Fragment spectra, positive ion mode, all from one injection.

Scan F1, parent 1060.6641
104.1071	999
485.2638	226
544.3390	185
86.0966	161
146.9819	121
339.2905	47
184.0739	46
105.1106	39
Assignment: Fragments with one fitting formula: 104.1071 C5H14NO+, 86.0966 C5H12N+. Often a marker: 104.1071 (choline); isomers are possible. RT 6.4 min.

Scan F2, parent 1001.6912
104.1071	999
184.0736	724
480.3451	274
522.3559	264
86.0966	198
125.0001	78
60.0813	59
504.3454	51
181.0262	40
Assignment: Fragments with one fitting formula: 104.1071 C5H14NO+, 86.0966 C5H12N+, 60.0813 C3H10N+. Often a marker: 104.1071 (choline); isomers are possible. RT 6.4 min.

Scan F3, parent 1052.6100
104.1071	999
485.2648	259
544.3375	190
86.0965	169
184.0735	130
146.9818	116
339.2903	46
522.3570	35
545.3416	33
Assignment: Fragments with one fitting formula: 104.1071 C5H14NO+, 86.0965 C5H12N+. Often a marker: 104.1071 (choline); isomers are possible. RT 6.4 min.

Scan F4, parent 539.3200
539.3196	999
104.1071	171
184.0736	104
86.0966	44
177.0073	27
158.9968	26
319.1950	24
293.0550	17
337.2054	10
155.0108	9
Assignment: Fragments with one fitting formula: 104.1071 C5H14NO+, 86.0966 C5H12N+. Often a marker: 104.1071 (choline); isomers are possible. RT 6.4 min.

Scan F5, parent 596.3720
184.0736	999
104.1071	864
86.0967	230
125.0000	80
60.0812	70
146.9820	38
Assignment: Tentatively the lipid LPC 24:6 (C32H54NO7P, [M+H]+). (p = 0.58). RT 6.4 min.
Fragment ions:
- 60.0812 = C3H10N+
- 86.0967 = C5H12N+
- 104.1071 = C5H14NO+
- 125.0000 = C2H6O4P+
- 184.0736 = C5H15NO4P+

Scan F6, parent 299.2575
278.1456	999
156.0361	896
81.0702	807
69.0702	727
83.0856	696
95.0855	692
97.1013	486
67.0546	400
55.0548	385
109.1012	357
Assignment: Ion formula C18H35O3+; adduct and structure open. (p = 0.95). RT 6.4 min.
Fragment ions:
- 55.0548 = C4H7+
- 67.0546 = C5H7+
- 69.0702 = C5H9+
- 81.0702 = C6H9+
- 83.0856 = C6H11+
- 95.0855 = C7H11+
- 97.1013 = C7H13+
- 109.1012 = C8H13+

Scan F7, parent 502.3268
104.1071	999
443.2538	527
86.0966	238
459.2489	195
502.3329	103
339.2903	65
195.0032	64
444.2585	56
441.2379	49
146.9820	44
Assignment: Likely formula C24H50NO6P ([M+Na]+, ion C24H50NNaO6P+). Likely class: Glycerophospholipids. (p = 0.98). RT 6.5 min.
Fragment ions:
- 86.0966 = C5H12N+
- 104.1071 = C5H14NO+
- 146.9820 = C2H5NaO4P+
- 195.0032 = C3H9NaO6P+
- 339.2903 = C21H39O3+
- 443.2538 = C21H41NaO6P+
- 502.3329 = C24H50NNaO6P+ (precursor)

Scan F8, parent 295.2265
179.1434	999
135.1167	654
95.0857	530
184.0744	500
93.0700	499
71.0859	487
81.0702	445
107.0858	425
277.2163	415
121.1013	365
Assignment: Neutral losses: H2O to 277.2163. Fragments with one fitting formula: 135.1167 C10H15+, 121.1013 C9H13+, 107.0858 C8H11+, 95.0857 C7H11+, 93.0700 C7H9+, 81.0702 C6H9+, 71.0859 C5H11+. RT 6.5 min.

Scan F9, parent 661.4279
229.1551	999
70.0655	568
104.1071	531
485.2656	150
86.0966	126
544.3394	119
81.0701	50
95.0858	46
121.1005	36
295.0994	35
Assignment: Fragments with one fitting formula: 104.1071 C5H14NO+, 86.0966 C5H12N+, 70.0655 C4H8N+. Often a marker: 104.1071 (choline), 70.0655 (proline immonium); isomers are possible. RT 6.5 min.

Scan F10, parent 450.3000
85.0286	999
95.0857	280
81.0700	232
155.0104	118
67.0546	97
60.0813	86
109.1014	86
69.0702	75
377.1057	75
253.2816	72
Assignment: Fragments with one fitting formula: 109.1014 C8H13+, 95.0857 C7H11+, 85.0286 C4H5O2+, 81.0700 C6H9+, 69.0702 C5H9+, 67.0546 C5H7+, 60.0813 C3H10N+. Often a marker: 85.0286 (the acylcarnitine marker); isomers are possible. RT 6.5 min.

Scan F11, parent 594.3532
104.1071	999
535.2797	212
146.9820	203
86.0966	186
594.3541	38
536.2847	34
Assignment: Tentatively the lipid LPC 22:4 (C30H54NO7P, [M+Na]+). (p = 0.62). RT 6.5 min.
Fragment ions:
- 86.0966 = C5H12N+
- 104.1071 = C5H14NO+
- 146.9820 = C2H5NaO4P+
- 535.2797 = C27H45NaO7P+
- 594.3541 = C30H54NNaO7P+ (precursor)

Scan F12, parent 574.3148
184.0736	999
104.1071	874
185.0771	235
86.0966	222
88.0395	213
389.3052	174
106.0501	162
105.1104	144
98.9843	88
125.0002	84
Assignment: Probably LPS 22:4, C28H48NO9P, as [M+H]+. (p = 0.72). RT 6.5 min.
Fragment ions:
- 86.0966 = C5H12N+
- 88.0395 = C3H6NO2+
- 98.9843 = H4O4P+
- 104.1071 = C5H14NO+
- 106.0501 = C3H8NO3+
- 125.0002 = C2H6O4P+
- 184.0736 = C5H15NO4P+
- 389.3052 = C25H41O3+

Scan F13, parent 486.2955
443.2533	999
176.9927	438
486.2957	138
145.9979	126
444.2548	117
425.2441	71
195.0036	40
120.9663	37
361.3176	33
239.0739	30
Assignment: Probably LPE O-18:2, C23H46NO6P, as [M+Na]+. (p = 0.90). RT 6.5 min.
Fragment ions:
- 145.9979 = C2H6NNaO3P+
- 176.9927 = C3H7NaO5P+
- 195.0036 = C3H9NaO6P+
- 425.2441 = C21H39NaO5P+
- 443.2533 = C21H41NaO6P+
- 486.2957 = C23H46NNaO6P+ (precursor)

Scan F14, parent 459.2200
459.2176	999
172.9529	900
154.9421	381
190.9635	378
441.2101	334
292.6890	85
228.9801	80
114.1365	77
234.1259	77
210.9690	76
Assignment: Neutral losses: H2O to 441.2101. RT 6.5 min.

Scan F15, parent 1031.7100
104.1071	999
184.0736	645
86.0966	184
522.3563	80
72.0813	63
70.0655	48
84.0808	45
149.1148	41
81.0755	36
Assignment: Fragments with one fitting formula: 104.1071 C5H14NO+, 86.0966 C5H12N+, 72.0813 C4H10N+. Often a marker: 104.1071 (choline); isomers are possible. RT 6.5 min.

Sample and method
Organism or sample type: Mus musculus
MS platform: Q Exactive
Preparation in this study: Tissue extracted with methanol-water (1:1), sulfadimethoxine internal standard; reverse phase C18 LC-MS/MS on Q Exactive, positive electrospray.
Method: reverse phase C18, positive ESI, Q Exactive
Material: jejunum
Extract: methanol-water (1:1)
Dataset: ABX 3D Mouse Plates 1-16
Tags: 3DMouse
